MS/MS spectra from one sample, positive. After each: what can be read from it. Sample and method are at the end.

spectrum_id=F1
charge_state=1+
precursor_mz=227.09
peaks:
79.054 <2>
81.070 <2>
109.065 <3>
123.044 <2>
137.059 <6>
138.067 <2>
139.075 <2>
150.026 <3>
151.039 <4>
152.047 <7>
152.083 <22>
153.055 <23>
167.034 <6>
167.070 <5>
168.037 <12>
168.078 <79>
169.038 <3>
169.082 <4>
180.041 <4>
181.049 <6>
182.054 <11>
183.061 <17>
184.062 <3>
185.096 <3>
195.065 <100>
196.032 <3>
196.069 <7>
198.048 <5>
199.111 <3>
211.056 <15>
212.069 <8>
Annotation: By mass alone: 153.055 C8H9O3+. Retention 3.5 min.

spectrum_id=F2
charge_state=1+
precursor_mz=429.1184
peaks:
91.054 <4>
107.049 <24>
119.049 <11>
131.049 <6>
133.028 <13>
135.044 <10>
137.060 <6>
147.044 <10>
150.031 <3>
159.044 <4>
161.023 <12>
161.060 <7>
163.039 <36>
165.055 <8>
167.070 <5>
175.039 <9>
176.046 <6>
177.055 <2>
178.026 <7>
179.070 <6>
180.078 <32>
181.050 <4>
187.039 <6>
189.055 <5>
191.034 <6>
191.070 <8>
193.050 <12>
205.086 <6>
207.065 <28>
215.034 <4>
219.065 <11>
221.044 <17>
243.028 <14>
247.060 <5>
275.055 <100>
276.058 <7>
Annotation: By mass alone: 107.049 C7H7O+. Retention 3.4 min.

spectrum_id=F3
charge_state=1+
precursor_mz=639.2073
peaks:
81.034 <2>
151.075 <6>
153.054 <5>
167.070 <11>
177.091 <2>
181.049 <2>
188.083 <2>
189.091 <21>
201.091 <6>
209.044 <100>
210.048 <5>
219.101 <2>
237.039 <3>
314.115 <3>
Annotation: Unknown. Retention 3.9 min.

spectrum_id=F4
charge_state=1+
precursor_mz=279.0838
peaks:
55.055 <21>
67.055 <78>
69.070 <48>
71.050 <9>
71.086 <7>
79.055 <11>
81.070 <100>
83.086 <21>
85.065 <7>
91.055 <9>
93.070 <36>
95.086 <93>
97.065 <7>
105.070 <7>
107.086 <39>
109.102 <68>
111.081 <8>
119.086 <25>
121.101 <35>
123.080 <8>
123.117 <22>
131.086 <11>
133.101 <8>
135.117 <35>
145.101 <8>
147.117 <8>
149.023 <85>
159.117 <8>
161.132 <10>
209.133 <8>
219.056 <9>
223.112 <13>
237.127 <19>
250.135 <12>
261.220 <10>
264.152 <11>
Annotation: By mass alone: 123.117 C9H15+, 123.080 C8H11O+, 121.101 C9H13+, 119.086 C9H11+, 111.081 C7H11O+, 109.102 C8H13+, 107.086 C8H11+, 105.070 C8H9+, 97.065 C6H9O+, 95.086 C7H11+, 93.070 C7H9+, 91.055 C7H7+, 85.065 C5H9O+, 83.086 C6H11+, 81.070 C6H9+, 79.055 C6H7+, 71.086 C5H11+, 71.050 C4H7O+, 69.070 C5H9+, 67.055 C5H7+, 55.055 C4H7+. Retention 3.5 min.

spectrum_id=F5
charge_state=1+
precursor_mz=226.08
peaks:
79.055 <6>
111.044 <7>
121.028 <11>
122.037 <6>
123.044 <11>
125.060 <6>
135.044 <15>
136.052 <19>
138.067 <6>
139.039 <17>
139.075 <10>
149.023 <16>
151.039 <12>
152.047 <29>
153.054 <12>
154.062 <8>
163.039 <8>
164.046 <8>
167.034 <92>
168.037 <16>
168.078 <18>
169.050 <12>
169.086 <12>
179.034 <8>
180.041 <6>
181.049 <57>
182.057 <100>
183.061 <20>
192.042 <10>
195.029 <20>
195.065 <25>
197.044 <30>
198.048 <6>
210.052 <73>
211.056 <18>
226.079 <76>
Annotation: Ion C11H13O5+, likely [M+H]+ of C11H12O5; structure open. The selected precursor is its M+1 isotope peak. Retention 3.5 min.

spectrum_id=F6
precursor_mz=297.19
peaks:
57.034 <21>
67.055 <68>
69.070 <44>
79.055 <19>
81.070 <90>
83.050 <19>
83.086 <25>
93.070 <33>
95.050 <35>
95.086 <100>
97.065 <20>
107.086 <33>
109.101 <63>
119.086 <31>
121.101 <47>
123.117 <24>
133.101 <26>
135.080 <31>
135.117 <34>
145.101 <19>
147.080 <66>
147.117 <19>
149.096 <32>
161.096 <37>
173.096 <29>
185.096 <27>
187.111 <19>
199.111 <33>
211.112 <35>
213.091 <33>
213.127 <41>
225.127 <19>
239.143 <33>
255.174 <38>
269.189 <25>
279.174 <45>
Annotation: By mass alone: 147.117 C11H15+, 135.117 C10H15+, 135.080 C9H11O+, 133.101 C10H13+, 123.117 C9H15+, 121.101 C9H13+, 119.086 C9H11+, 109.101 C8H13+, 107.086 C8H11+, 97.065 C6H9O+, 95.086 C7H11+, 95.050 C6H7O+, 93.070 C7H9+, 83.086 C6H11+, 83.050 C5H7O+, 81.070 C6H9+, 79.055 C6H7+, 69.070 C5H9+, 67.055 C5H7+, 57.034 C3H5O+. Retention 3.5 min.

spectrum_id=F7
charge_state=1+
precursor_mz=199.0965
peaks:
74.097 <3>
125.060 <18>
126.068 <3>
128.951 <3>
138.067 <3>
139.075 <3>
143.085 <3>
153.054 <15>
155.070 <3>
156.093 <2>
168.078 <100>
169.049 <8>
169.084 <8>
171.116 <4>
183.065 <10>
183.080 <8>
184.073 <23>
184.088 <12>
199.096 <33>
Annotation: By mass alone: 153.054 C8H9O3+, 125.060 C7H9O2+. Retention 3.2 min.

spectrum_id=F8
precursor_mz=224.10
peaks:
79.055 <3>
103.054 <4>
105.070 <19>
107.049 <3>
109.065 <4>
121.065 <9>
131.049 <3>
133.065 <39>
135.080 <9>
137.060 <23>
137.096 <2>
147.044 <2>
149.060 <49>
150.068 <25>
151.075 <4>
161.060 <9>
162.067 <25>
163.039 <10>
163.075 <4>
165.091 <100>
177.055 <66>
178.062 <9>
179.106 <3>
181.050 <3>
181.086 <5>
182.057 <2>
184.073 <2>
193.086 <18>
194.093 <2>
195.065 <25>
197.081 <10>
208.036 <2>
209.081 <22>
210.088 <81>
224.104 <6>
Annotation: No confident match or formula. Retention 3.9 min.

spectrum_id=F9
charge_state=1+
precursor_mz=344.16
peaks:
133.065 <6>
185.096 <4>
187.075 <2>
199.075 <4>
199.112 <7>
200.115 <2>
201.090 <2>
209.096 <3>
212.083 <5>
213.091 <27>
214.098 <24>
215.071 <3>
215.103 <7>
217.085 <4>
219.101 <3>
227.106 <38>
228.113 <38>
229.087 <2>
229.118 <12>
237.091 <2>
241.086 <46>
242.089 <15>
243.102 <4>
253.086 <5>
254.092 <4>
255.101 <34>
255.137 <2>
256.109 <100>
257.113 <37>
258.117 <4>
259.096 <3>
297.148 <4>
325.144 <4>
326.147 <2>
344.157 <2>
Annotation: Unassigned. Retention 3.8 min.

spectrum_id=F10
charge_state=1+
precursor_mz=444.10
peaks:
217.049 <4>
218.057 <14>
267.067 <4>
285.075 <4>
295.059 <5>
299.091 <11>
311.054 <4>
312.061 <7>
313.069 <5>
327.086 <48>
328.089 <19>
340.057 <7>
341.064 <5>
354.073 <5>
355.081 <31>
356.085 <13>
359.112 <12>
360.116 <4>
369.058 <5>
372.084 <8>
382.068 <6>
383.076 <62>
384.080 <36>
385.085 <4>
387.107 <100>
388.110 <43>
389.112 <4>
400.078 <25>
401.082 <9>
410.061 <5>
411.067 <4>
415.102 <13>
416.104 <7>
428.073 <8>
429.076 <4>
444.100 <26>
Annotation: Tentatively COc1cc2cc(-c3cc4cc(OC)c(O)c(OC)c4oc3=O)c(=O)oc2c(OC)c1O or a related isomer (C22H18O10, [M+H]+). The selected precursor is its M+1 isotope peak. Retention 3.1 min.

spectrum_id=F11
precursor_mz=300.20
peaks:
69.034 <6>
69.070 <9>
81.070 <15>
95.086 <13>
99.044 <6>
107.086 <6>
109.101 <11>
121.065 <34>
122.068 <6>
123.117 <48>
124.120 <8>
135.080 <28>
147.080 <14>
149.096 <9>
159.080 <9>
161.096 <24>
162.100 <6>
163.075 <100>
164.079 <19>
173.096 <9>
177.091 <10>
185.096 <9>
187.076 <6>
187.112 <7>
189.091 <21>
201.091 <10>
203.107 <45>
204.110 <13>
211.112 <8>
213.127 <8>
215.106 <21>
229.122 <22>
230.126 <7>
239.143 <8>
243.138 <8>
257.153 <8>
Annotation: By mass alone: 123.117 C9H15+, 109.101 C8H13+, 107.086 C8H11+, 99.044 C5H7O2+, 95.086 C7H11+, 81.070 C6H9+, 69.070 C5H9+, 69.034 C4H5O+. Retention 3.9 min.

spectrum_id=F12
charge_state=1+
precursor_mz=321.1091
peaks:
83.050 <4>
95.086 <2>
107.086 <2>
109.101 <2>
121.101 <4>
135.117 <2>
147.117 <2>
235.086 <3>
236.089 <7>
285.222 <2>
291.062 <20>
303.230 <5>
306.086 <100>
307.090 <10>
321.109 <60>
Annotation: Unassigned. Retention 3.7 min.

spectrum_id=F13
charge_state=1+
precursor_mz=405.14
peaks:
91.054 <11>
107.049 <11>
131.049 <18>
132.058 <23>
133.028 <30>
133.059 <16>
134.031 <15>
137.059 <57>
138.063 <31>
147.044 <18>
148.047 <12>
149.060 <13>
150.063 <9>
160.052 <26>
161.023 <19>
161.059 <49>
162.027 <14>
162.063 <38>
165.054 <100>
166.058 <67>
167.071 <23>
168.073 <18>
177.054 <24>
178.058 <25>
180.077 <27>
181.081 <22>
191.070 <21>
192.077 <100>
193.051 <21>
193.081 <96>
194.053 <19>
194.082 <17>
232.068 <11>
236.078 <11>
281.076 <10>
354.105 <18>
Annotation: By mass alone: 107.049 C7H7O+, 91.054 C7H7+. Retention 3.1 min.

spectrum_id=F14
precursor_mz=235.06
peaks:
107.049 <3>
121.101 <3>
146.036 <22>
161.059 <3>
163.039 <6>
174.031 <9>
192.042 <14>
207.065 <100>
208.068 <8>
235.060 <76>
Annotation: No annotation. Retention 3.7 min.

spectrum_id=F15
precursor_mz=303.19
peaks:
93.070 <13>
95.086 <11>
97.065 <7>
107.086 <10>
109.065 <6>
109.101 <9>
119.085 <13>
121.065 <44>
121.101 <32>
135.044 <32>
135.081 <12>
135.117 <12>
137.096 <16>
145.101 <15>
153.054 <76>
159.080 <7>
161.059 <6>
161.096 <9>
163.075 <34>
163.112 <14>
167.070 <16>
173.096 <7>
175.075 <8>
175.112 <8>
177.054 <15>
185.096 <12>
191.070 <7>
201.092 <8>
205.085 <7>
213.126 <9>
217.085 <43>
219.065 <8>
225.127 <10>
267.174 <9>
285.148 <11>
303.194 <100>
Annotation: By mass alone: 145.101 C11H13+, 137.096 C9H13O+, 135.117 C10H15+, 121.101 C9H13+, 119.085 C9H11+, 109.101 C8H13+, 109.065 C7H9O+, 107.086 C8H11+, 97.065 C6H9O+, 95.086 C7H11+, 93.070 C7H9+. Retention 3.0 min.

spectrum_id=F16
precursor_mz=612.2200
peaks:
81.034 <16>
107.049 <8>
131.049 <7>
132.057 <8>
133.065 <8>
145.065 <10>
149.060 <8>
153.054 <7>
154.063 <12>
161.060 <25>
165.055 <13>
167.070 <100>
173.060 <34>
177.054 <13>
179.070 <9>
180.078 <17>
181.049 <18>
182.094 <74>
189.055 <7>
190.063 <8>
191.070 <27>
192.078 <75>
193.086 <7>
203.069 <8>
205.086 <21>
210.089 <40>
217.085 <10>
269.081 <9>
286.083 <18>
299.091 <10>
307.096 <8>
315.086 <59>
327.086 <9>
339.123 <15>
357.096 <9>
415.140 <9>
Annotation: By mass alone: 153.054 C8H9O3+, 107.049 C7H7O+, 81.034 C5H5O+. Retention 3.4 min.

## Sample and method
Species: Euphorbiaceae
MS platform: Q-Exactive Plus
Study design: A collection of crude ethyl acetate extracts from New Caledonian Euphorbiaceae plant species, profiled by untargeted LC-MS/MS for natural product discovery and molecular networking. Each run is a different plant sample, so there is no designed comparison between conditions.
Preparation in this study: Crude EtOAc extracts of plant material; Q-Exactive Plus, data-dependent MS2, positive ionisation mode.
Run details: setting: New Caledonia; method: Q-Exactive Plus, ddMS2, positive mode; material: plant crude extract; extract: ethyl acetate
Dataset: New Caledonian Euphorbiaceae part1
Tags: euphorbiaceae, new-caledonia
Repository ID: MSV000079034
